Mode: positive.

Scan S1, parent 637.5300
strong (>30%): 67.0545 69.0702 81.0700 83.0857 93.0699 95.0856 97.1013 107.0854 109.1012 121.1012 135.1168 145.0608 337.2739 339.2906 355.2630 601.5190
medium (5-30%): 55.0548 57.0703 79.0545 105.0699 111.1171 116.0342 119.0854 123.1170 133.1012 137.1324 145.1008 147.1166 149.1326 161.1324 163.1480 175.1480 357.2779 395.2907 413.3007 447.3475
Formula candidates: C41H69N2O3+ (score 0.19, explains 91%). Low-mass fragments fit 163.1480 C12H19+, 161.1324 C12H17+, 149.1326 C11H17+, 147.1166 C11H15+, 145.1008 C11H13+, 137.1324 C10H17+, 123.1170 C9H15+, 119.0854 C9H11+, 116.0342 C4H6NO3+, 111.1171 C8H15+, 109.1012 C8H13+, 107.0854 C8H11+, 105.0699 C8H9+, 97.1013 C7H13+, 95.0856 C7H11+, 93.0699 C7H9+, 83.0857 C6H11+, 81.0700 C6H9+, 79.0545 C6H7+, 69.0702 C5H9+, 67.0545 C5H7+, 57.0703 C4H9+, 55.0548 C4H7+. Elutes at 6.9 min.

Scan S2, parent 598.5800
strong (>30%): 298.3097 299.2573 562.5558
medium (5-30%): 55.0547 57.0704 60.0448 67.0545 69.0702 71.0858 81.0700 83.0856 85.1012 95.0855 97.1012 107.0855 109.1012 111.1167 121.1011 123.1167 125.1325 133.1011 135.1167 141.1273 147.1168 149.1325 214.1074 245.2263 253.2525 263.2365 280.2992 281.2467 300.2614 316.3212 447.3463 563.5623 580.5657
A weak lead: Cer 37:0;O3, C37H75NO4, [M+H]+. Elutes at 7.0 min.
Annotated peaks: 55.0547 C4H7+ | 57.0704 C4H9+ | 60.0448 C2H6NO+ | 67.0545 C5H7+ | 69.0702 C5H9+ | 71.0858 C5H11+ | 81.0700 C6H9+ | 83.0856 C6H11+ | 85.1012 C6H13+ | 95.0855 C7H11+ | 97.1012 C7H13+ | 107.0855 C8H11+ | 109.1012 C8H13+ | 111.1167 C8H15+ | 123.1167 C9H15+ | 125.1325 C9H17+ | 141.1273 C9H17O+ | 147.1168 C11H15+ | 149.1325 C11H17+ | 245.2263 C18H29+ | 253.2525 C17H33O+ | 263.2365 C18H31O+ | 280.2992 C19H38N+ | 281.2467 C18H33O2+ | 298.3097 C19H40NO+ | 299.2573 C18H35O3+ | 316.3212 C19H42NO2+ | 562.5558 C37H72NO2+ (2 H2O lost) | 580.5657 C37H74NO3+ (H2O lost)

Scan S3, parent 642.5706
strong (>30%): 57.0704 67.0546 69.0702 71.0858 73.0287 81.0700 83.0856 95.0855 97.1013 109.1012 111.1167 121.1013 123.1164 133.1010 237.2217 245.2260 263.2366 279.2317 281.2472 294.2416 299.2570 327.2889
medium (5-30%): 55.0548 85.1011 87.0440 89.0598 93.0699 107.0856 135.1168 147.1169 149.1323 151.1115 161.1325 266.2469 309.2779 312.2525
Tentative composition C38H76NO6+. Elutes at 7.0 min.
Annotated peaks: 55.0548 C4H7+ | 57.0704 C4H9+ | 67.0546 C5H7+ | 69.0702 C5H9+ | 71.0858 C5H11+ | 73.0287 C3H5O2+ | 81.0700 C6H9+ | 83.0856 C6H11+ | 85.1011 C6H13+ | 87.0440 C4H7O2+ | 93.0699 C7H9+ | 95.0855 C7H11+ | 97.1013 C7H13+ | 107.0856 C8H11+ | 109.1012 C8H13+ | 111.1167 C8H15+ | 123.1164 C9H15+ | 147.1169 C11H15+ | 149.1323 C11H17+ | 151.1115 C10H15O+ | 161.1325 C12H17+ | 237.2217 C16H29O+ | 245.2260 C18H29+ | 263.2366 C18H31O+ | 266.2469 C17H32NO+ | 279.2317 C18H31O2+ | 281.2472 C18H33O2+ | 294.2416 C18H32NO2+ | 299.2570 C18H35O3+ | 309.2779 C20H37O2+ | 312.2525 C18H34NO3+ | 327.2889 C20H39O3+

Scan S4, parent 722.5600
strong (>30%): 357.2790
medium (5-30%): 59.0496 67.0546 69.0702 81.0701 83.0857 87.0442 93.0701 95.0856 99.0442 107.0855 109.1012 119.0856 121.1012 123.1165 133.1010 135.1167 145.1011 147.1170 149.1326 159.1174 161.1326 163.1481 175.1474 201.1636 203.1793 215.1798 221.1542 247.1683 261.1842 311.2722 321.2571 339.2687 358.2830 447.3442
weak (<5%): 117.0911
Formula candidates: C42H76NO8+ (score 0.10, explains 100%). Low-mass fragments fit 163.1481 C12H19+, 161.1326 C12H17+, 159.1174 C12H15+, 149.1326 C11H17+, 147.1170 C11H15+, 145.1011 C11H13+, 123.1165 C9H15+, 119.0856 C9H11+, 109.1012 C8H13+, 107.0855 C8H11+, 95.0856 C7H11+, 93.0701 C7H9+, 87.0442 C4H7O2+, 83.0857 C6H11+, 81.0701 C6H9+, 69.0702 C5H9+, 67.0546 C5H7+, 59.0496 C3H7O+. Elutes at 7.0 min.

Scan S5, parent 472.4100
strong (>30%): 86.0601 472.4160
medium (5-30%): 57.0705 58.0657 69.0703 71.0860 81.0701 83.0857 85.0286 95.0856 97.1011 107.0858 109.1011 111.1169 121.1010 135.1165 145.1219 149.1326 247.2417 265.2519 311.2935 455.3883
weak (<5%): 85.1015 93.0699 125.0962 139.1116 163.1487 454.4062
Formula candidates: C26H54N3O4+ (score 0.11, explains 95%). Low-mass fragments fit 163.1487 C12H19+, 149.1326 C11H17+, 111.1169 C8H15+, 109.1011 C8H13+, 107.0858 C8H11+, 97.1011 C7H13+, 95.0856 C7H11+, 93.0699 C7H9+, 86.0601 C4H8NO+, 85.1015 C6H13+, 85.0286 C4H5O2+, 83.0857 C6H11+, 81.0701 C6H9+, 71.0860 C5H11+, 69.0703 C5H9+, 58.0657 C3H8N+, 57.0705 C4H9+. Elutes at 7.0 min.

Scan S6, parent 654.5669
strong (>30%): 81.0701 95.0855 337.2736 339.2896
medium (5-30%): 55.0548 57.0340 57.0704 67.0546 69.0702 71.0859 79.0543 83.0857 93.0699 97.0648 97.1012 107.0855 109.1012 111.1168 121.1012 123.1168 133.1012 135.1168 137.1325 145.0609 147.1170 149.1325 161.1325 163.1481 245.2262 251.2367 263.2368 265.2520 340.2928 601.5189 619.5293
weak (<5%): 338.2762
Tentative composition C39H76NO6+. Elutes at 7.0 min.
Annotated peaks: 55.0548 C4H7+ | 57.0340 C3H5O+ | 57.0704 C4H9+ | 67.0546 C5H7+ | 69.0702 C5H9+ | 71.0859 C5H11+ | 79.0543 C6H7+ | 81.0701 C6H9+ | 83.0857 C6H11+ | 93.0699 C7H9+ | 95.0855 C7H11+ | 97.0648 C6H9O+ | 97.1012 C7H13+ | 107.0855 C8H11+ | 109.1012 C8H13+ | 111.1168 C8H15+ | 123.1168 C9H15+ | 137.1325 C10H17+ | 147.1170 C11H15+ | 149.1325 C11H17+ | 161.1325 C12H17+ | 163.1481 C12H19+ | 245.2262 C18H29+ | 251.2367 C17H31O+ | 263.2368 C18H31O+ | 265.2520 C18H33O+ | 337.2736 C21H37O3+ | 339.2896 C21H39O3+ | 601.5189 C39H69O4+ (2 H2O + NH3 lost) | 619.5293 C39H71O5+ (H2O + NH3 lost)

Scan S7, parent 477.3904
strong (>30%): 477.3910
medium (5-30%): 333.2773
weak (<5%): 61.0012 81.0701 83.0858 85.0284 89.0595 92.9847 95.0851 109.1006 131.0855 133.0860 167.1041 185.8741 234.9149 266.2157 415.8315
Low-mass fragments fit 131.0855 C10H11+, 95.0851 C7H11+, 89.0595 C4H9O2+, 85.0284 C4H5O2+, 83.0858 C6H11+, 81.0701 C6H9+. Elutes at 7.0 min.

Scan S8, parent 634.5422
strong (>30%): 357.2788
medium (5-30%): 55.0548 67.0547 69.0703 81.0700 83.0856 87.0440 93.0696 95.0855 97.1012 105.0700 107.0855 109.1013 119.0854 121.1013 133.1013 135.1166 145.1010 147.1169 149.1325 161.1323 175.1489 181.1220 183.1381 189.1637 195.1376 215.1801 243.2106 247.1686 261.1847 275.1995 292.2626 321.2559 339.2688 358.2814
Low-mass fragments fit 161.1323 C12H17+, 149.1325 C11H17+, 147.1169 C11H15+, 145.1010 C11H13+, 119.0854 C9H11+, 109.1013 C8H13+, 107.0855 C8H11+, 105.0700 C8H9+, 97.1012 C7H13+, 95.0855 C7H11+, 93.0696 C7H9+, 87.0440 C4H7O2+, 83.0856 C6H11+, 81.0700 C6H9+, 69.0703 C5H9+, 67.0547 C5H7+, 55.0548 C4H7+. Elutes at 7.0 min.

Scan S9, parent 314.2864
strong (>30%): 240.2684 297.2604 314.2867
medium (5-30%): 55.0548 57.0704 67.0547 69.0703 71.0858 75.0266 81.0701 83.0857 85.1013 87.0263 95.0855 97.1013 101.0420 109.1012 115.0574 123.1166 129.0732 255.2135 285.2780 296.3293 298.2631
Formula candidates: C19H40NS+ (score 0.52, explains 97%). If right, neutral C19H39NS, [M+H]+. Under C19H40NS+: fragment formulas: 297.2604 C19H37S+, 255.2135 C16H31S+, 240.2684 C16H34N+, 129.0732 C7H13S+, 123.1166 C9H15+, 115.0574 C6H11S+, 109.1012 C8H13+, 101.0420 C5H9S+, 97.1013 C7H13+, 95.0855 C7H11+, 87.0263 C4H7S+, 85.1013 C6H13+, 83.0857 C6H11+, 81.0701 C6H9+, 75.0266 C3H7S+, 71.0858 C5H11+, 69.0703 C5H9+, 67.0547 C5H7+, 57.0704 C4H9+, 55.0548 C4H7+. Losses from the precursor: NH3 to 297.2604, C3H9N to 255.2135. Elutes at 7.0 min.

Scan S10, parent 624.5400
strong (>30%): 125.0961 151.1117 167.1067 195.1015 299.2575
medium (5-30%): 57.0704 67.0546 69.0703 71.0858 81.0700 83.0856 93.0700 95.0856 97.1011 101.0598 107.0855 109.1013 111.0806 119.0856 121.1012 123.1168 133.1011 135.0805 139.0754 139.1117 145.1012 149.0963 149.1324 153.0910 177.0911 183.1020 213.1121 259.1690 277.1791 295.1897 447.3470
Tentative composition C34H74NO8+. This ion alone may not settle the call. Elutes at 7.0 min.
Annotated peaks: 57.0704 C4H9+ | 67.0546 C5H7+ | 69.0703 C5H9+ | 71.0858 C5H11+ | 81.0700 C6H9+ | 83.0856 C6H11+ | 93.0700 C7H9+ | 95.0856 C7H11+ | 97.1011 C7H13+ | 101.0598 C5H9O2+ | 107.0855 C8H11+ | 109.1013 C8H13+ | 111.0806 C7H11O+ | 119.0856 C9H11+ | 123.1168 C9H15+ | 125.0961 C8H13O+ | 135.0805 C9H11O+ | 139.0754 C8H11O2+ | 139.1117 C9H15O+ | 145.1012 C11H13+ | 149.0963 C10H13O+ | 149.1324 C11H17+ | 151.1117 C10H15O+ | 153.0910 C9H13O2+ | 167.1067 C10H15O2+ | 177.0911 C11H13O2+ | 183.1020 C10H15O3+ | 195.1015 C11H15O3+ | 213.1121 C11H17O4+ | 259.1690 C17H23O2+ | 277.1791 C17H25O3+ | 295.1897 C17H27O4+ | 299.2575 C18H35O3+

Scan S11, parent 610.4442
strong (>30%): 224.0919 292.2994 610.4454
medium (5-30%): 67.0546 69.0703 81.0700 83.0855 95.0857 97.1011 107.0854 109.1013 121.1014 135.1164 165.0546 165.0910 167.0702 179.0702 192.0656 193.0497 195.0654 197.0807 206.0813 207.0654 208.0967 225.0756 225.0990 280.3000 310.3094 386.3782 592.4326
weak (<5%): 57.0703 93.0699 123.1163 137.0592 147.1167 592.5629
Formula candidates: C31H65NO8P+ (score 0.51, explains 100%); C38H60NO5+ (score 0.43, explains 100%). If right, neutral C31H64NO8P, [M+H]+. Under C31H65NO8P+: fragment formulas: 592.4326 C31H63NO7P+, 310.3094 C20H40NO+, 292.2994 C20H38N+, 280.3000 C19H38N+, 225.0756 C11H13O5+, 224.0919 C11H14NO4+, 208.0967 C11H14NO3+, 207.0654 C11H11O4+, 206.0813 C11H12NO3+, 197.0807 C10H13O4+, 195.0654 C10H11O4+, 193.0497 C10H9O4+, 192.0656 C10H10NO3+, 179.0702 C10H11O3+, 167.0702 C9H11O3+, 165.0910 C10H13O2+, 165.0546 C9H9O3+, 147.1167 C11H15+, 137.0592 C8H9O2+, 123.1163 C9H15+, 109.1013 C8H13+, 107.0854 C8H11+, 97.1011 C7H13+, 95.0857 C7H11+, 93.0699 C7H9+, 83.0855 C6H11+, 81.0700 C6H9+, 69.0703 C5H9+, 67.0546 C5H7+, 57.0703 C4H9+. Losses from the precursor: H2O to 592.4326. Elutes at 7.1 min.

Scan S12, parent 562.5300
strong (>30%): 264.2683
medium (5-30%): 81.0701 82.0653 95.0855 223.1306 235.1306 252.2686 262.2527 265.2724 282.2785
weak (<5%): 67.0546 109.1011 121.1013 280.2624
Low-mass fragments fit 95.0855 C7H11+, 82.0653 C5H8N+, 81.0701 C6H9+. Elutes at 7.1 min.

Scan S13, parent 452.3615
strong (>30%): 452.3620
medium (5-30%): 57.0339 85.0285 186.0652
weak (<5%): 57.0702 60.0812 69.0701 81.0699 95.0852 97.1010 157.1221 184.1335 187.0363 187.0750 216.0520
Low-mass fragments fit 97.1010 C7H13+, 95.0852 C7H11+, 85.0285 C4H5O2+, 81.0699 C6H9+, 69.0701 C5H9+, 60.0812 C3H10N+, 57.0702 C4H9+, 57.0339 C3H5O+. Elutes at 7.1 min.

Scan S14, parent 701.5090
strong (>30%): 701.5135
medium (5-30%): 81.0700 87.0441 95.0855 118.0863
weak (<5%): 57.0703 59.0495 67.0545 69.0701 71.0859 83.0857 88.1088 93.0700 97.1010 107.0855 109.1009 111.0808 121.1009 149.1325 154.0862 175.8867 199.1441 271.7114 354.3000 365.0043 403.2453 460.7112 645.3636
Ion C39H74O8P+, likely [M+H]+ of C39H73O8P; structure open. Elutes at 7.1 min.
Chance of each structure for C39H73O8P [M+H]+: 0.21 CCCCCCCC=CCCCCCCCC(=O)OC(COC(=O)CCCCCCCC=CCCCCCCCC)COP(=O)(O)OC | 0.11 CCCCCCCC=CCCCCCCCC(=O)OCC(COP(=O)(O)OC)OC(=O)CCCCCCCC=CCCCCCCCC | 0.68 not listed
Annotated peaks: 57.0703 C4H9+ | 59.0495 C3H7O+ | 67.0545 C5H7+ | 69.0701 C5H9+ | 71.0859 C5H11+ | 81.0700 C6H9+ | 83.0857 C6H11+ | 87.0441 C4H7O2+ | 93.0700 C7H9+ | 95.0855 C7H11+ | 97.1010 C7H13+ | 107.0855 C8H11+ | 109.1009 C8H13+ | 111.0808 C7H11O+ | 149.1325 C11H17+ | 403.2453 C17H40O8P+ | 701.5135 C39H74O8P+ precursor

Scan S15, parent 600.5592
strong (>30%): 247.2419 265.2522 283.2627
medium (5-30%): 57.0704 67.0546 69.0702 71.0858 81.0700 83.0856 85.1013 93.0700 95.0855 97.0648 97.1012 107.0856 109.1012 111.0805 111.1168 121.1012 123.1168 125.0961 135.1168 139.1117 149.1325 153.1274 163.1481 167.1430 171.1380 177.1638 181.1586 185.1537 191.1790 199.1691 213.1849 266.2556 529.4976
Formula candidates: C36H74NO5+ (score 0.36, explains 100%). Low-mass fragments fit 163.1481 C12H19+, 149.1325 C11H17+, 123.1168 C9H15+, 111.1168 C8H15+, 109.1012 C8H13+, 107.0856 C8H11+, 97.1012 C7H13+, 95.0855 C7H11+, 93.0700 C7H9+, 85.1013 C6H13+, 83.0856 C6H11+, 81.0700 C6H9+, 71.0858 C5H11+, 69.0702 C5H9+, 67.0546 C5H7+, 57.0704 C4H9+. Elutes at 7.1 min.

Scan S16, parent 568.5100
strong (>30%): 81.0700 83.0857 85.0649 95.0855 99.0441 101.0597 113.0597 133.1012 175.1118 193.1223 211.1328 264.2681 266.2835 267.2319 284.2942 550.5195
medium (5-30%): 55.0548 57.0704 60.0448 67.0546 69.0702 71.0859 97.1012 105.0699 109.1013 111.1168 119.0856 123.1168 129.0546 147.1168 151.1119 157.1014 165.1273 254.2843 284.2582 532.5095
Low-mass fragments fit 157.1014 C12H13+, 147.1168 C11H15+, 123.1168 C9H15+, 119.0856 C9H11+, 111.1168 C8H15+, 109.1013 C8H13+, 105.0699 C8H9+, 97.1012 C7H13+, 95.0855 C7H11+, 83.0857 C6H11+, 81.0700 C6H9+, 71.0859 C5H11+, 69.0702 C5H9+, 67.0546 C5H7+, 60.0448 C2H6NO+, 57.0704 C4H9+, 55.0548 C4H7+. Elutes at 7.1 min.

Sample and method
Sample origin: Homo sapiens
Acquired on: Q Exactive
Method: C18 positive ESI, Q Exactive
Clinical group: healthy
Material: feces
Extract: ethanol-water (9:1)
Project: Amerindians UrbanizationGradient
